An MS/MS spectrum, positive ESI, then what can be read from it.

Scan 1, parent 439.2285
67.0547 4 C5H7+
71.0496 4 C4H7O+
79.0544 4 C6H7+
81.0701 7 C6H9+
83.0859 4 C6H11+
85.0650 6 C5H9O+
93.0700 8 C7H9+
95.0493 5 C6H7O+
95.0856 9 C7H11+
97.0648 5 C6H9O+
97.1014 6 C7H13+
99.0442 7 C5H7O2+
101.0599 18 C5H9O2+
107.0857 9 C8H11+
109.0650 7 C7H9O+
109.1013 5 C8H13+
111.0807 5 C7H11O+
119.0858 5 C9H11+
121.0650 4 C8H9O+
121.1012 6 C9H13+
123.0806 7
125.0962 10 C8H13O+
127.0756 4 C7H11O2+
131.0858 6 C10H11+
133.1014 4 C10H13+
135.0806 5 C9H11O+
149.0964 10 C10H13O+
153.0911 4 C9H13O2+
163.1123 5 C11H15O+
165.0910 4 C10H13O2+
167.1067 7 C10H15O2+
185.1539 6 C11H21O2+
195.1011 4 C11H15O3+
213.1119 9 C11H17O4+
227.1275 7 C12H19O4+
439.2303 100 precursor
-> Tentative composition C21H36NaO8+. This scan alone may not settle the call. It comes off at 3.1 min.

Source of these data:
Source: Homo sapiens
MS platform: Q Exactive
This injection: method: C18 reverse phase, positive ESI, Q Exactive; time: day 3; material: oral cavity swab; extract: ethanol-water (9:1)
